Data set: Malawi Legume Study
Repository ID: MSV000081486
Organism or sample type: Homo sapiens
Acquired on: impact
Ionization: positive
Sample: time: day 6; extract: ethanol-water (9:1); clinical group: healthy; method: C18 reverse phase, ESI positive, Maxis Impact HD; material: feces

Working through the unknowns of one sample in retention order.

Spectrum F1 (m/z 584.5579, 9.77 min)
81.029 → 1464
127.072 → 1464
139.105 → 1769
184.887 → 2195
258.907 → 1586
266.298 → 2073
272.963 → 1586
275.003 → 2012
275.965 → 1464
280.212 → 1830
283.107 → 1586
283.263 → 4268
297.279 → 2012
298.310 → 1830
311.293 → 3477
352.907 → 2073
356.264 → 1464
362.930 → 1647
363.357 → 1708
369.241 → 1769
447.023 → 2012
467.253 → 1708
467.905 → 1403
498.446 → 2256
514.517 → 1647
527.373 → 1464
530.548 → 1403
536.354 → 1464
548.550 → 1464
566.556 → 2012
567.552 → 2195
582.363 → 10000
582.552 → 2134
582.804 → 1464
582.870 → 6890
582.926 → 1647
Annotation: Ion formula C36H74NO4+; adduct and structure open. This scan alone may not settle the call. Some main peaks are unassigned, so the spectrum may be mixed.

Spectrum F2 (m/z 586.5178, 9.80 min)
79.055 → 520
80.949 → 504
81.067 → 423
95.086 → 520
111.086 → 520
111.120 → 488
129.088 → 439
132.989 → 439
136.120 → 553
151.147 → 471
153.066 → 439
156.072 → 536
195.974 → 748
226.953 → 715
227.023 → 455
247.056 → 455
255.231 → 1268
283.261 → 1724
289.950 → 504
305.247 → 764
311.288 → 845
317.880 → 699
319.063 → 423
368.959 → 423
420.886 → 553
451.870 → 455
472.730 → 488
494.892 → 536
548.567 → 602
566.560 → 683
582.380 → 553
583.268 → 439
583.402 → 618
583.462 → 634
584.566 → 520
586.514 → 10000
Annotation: Small ions: 79.055 C6H7+. No confident formula. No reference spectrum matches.

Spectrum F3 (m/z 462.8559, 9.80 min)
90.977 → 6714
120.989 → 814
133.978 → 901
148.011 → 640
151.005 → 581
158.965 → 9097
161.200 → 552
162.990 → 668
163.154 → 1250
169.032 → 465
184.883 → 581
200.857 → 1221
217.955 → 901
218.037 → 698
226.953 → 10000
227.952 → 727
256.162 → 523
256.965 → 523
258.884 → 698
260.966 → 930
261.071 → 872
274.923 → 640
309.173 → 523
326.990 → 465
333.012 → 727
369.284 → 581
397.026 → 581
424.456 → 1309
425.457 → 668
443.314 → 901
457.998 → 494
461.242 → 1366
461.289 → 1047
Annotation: Likely inorganic or metal-containing ion. (p = 0.80)

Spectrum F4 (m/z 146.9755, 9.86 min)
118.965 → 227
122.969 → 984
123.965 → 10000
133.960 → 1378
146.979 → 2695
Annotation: Likely inorganic or metal-containing ion. (p = 0.80)

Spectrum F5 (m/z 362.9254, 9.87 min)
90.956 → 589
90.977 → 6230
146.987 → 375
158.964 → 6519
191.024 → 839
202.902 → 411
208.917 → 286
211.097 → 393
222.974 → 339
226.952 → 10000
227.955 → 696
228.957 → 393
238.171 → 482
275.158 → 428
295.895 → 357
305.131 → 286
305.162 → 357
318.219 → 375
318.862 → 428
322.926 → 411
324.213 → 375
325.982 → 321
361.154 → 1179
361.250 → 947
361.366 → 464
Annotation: Likely inorganic or metal-containing ion. (p = 0.80)

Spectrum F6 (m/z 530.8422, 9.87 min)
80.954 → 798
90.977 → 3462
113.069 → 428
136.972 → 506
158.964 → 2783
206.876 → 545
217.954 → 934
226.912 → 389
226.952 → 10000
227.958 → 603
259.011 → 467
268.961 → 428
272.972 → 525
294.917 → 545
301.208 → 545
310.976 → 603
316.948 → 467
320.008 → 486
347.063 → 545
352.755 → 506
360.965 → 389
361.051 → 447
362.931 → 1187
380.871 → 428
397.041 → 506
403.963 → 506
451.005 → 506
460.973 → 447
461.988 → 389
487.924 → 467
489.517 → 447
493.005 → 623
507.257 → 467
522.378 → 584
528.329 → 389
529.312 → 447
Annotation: Likely inorganic or metal-containing ion. This scan alone may not settle the call. (p = 0.76)

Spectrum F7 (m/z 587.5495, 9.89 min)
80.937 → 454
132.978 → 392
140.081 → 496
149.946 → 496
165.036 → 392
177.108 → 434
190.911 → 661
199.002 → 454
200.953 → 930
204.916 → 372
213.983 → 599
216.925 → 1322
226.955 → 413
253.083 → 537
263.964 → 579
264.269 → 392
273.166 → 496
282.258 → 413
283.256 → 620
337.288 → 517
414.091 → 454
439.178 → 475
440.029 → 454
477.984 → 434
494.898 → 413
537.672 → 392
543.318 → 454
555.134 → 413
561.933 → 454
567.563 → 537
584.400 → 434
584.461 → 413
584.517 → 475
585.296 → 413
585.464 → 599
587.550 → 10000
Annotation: Ion formula probably C36H72N2NaO2+. This ion alone may not settle the call.

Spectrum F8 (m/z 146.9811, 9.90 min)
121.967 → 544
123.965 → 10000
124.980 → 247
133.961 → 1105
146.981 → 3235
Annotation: Likely inorganic or metal-containing ion. (p = 0.80)

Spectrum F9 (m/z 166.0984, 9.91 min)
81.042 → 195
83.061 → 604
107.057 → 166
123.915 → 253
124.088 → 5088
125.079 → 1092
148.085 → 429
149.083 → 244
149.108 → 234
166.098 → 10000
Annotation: Likely formula C8H11N3O ([M+H]+, ion C8H12N3O+). This scan alone may not settle the call. (p = 0.88).
Possible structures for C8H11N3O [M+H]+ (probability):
N-(2,5-dimethylpyrimidin-4-yl)acetamide, CC(=O)Nc1nc(C)ncc1C (in silico) 0.06
N-(2,6-dimethylpyrimidin-4-yl)acetamide, CC(=O)Nc1cc(C)nc(C)n1 (in silico) 0.05
N-(4,6-dimethylpyrimidin-2-yl)acetamide, CC(=O)Nc1nc(C)cc(C)n1 0.05
not listed 0.84
Assigned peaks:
83.061 C4H7N2+ (loss of C4H5NO)
124.088 C6H10N3+ (loss of C2H2O)
166.098 C8H12N3O+ (precursor)

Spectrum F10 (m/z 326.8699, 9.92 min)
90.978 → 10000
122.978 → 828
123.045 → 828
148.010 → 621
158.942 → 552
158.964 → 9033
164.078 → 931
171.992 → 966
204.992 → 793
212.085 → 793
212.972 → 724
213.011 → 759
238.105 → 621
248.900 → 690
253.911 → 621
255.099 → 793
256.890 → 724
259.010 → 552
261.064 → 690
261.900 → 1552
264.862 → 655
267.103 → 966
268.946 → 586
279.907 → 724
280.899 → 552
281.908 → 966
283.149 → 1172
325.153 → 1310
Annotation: Likely inorganic or metal-containing ion. This scan alone may not settle the call. (p = 0.61)

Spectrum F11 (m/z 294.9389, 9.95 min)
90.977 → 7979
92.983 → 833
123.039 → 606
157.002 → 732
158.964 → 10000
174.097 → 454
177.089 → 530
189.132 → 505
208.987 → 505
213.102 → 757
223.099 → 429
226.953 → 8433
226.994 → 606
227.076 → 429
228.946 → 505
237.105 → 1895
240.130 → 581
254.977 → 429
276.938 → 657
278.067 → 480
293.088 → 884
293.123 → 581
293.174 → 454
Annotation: Reads as salt cluster ion (C4H4O8Na5+). This scan alone may not settle the call. (p = 0.94)

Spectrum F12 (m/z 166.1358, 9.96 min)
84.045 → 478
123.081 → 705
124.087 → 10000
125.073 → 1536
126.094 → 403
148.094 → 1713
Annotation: Tentative formulas, best first: C9H16N3+, score 0.08. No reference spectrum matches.

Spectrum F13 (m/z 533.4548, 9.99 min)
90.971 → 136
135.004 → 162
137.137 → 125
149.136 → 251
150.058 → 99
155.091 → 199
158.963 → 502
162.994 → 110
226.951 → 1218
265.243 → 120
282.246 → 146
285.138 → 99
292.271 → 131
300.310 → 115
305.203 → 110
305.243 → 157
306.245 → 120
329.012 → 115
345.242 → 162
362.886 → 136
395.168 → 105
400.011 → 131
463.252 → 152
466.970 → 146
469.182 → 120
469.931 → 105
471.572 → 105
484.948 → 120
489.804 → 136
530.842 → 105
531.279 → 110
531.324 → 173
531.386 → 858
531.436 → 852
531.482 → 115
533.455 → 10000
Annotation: Ion formula C32H62NaO4+; adduct and structure open. This ion alone may not settle the call.

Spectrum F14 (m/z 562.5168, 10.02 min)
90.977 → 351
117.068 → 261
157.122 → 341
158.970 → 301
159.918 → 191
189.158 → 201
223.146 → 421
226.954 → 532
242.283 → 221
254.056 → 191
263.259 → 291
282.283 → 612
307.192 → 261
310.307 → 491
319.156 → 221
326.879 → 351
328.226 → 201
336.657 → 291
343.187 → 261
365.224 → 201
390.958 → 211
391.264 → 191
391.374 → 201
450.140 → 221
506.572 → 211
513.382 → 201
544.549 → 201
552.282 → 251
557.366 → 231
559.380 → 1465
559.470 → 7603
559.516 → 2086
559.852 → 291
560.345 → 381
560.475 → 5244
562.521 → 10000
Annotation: Ion formula probably C36H68NO3+. This scan alone may not settle the call. Some main peaks are unassigned, so the spectrum may be mixed.

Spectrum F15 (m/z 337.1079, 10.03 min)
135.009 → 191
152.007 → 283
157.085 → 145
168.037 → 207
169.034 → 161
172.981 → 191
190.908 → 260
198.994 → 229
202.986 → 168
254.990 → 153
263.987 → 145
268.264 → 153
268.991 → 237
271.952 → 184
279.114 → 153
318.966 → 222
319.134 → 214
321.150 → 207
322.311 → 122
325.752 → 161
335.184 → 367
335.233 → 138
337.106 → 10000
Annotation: Ion formula probably C18H18NaO5+. This scan alone may not settle the call.

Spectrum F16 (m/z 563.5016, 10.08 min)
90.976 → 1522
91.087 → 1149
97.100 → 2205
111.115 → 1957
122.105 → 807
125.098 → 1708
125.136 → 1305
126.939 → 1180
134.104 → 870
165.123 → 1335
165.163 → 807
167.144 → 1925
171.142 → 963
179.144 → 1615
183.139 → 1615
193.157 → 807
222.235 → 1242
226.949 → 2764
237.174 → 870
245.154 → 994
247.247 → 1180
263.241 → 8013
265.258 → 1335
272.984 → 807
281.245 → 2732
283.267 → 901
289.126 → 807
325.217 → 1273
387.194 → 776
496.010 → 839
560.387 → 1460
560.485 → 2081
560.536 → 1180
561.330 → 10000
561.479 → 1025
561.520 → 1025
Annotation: Ion formula C36H67O4+; adduct and structure open. This scan alone may not settle the call. Some main peaks are unassigned, so the spectrum may be mixed.
